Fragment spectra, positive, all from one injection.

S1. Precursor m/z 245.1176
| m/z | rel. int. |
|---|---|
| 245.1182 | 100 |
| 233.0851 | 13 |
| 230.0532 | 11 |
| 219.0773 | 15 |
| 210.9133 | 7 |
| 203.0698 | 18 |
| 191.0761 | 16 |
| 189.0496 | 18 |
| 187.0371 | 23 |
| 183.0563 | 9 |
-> Best ion formula, uncertain: C15H17O3+. RT = 495 s

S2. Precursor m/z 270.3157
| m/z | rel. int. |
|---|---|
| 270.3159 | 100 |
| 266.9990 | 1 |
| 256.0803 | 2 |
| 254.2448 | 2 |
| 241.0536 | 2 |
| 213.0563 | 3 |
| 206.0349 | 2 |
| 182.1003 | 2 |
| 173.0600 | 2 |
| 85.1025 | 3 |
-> Best ion formula, uncertain: C18H40N+. RT = 498 s

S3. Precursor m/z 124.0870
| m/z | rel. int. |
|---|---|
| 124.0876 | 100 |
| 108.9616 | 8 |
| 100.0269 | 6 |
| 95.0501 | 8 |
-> C6H10N3+; most likely C6H9N3 as [M+H]+. No structure assigned. RT = 500 s

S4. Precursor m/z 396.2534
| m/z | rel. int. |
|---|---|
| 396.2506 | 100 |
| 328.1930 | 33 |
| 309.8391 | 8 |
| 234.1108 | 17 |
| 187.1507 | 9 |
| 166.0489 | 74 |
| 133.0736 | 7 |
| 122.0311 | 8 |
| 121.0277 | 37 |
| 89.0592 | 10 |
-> Small ions: 89.0592 C4H9O2+. RT = 501 s

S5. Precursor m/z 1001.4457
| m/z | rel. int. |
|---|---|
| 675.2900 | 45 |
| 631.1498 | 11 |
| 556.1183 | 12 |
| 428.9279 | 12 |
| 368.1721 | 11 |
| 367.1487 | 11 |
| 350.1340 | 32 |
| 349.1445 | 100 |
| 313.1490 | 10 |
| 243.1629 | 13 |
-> Unassigned. RT = 501 s

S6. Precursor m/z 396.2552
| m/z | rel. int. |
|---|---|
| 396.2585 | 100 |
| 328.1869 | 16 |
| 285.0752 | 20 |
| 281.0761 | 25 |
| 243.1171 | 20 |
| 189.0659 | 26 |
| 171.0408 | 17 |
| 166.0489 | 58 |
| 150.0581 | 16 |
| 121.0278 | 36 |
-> Unknown. RT = 502 s

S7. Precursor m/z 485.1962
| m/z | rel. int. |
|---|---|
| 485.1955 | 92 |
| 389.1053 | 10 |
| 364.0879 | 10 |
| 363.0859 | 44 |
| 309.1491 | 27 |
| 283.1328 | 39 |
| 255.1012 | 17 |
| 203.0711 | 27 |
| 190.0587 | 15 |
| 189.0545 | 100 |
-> C30H29O6+; most likely C30H28O6 as [M+H]+. No structure assigned. (p = 0.88). RT = 505 s.
Assigned peaks: 189.0545 C11H9O3+; 203.0711 C12H11O3+; 255.1012 C16H15O3+; 283.1328 C18H19O3+; 309.1491 C20H21O3+; 363.0859 C21H15O6+; 485.1955 C30H29O6+ (precursor)

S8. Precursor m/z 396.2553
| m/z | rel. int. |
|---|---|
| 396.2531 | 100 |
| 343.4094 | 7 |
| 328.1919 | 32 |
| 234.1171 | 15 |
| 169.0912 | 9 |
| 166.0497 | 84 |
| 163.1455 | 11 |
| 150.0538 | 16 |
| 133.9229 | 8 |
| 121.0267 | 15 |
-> Best ion formula, uncertain: C25H34NO3+. A better scan would help confirm this. (p = 0.79). RT = 505 s.
Assigned peaks: 166.0497 C8H8NO3+; 328.1919 C20H26NO3+; 396.2531 C25H34NO3+ (precursor)

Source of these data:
Source: Citrus sinensis
Mass spectrometer: maXis 4G
Preparation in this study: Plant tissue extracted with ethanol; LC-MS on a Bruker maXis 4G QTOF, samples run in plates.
Health: Sick
Strain: Valencia
Material: Roots
Genotype: rootstock: Swingle
Hlb disease rating: 4
Dataset: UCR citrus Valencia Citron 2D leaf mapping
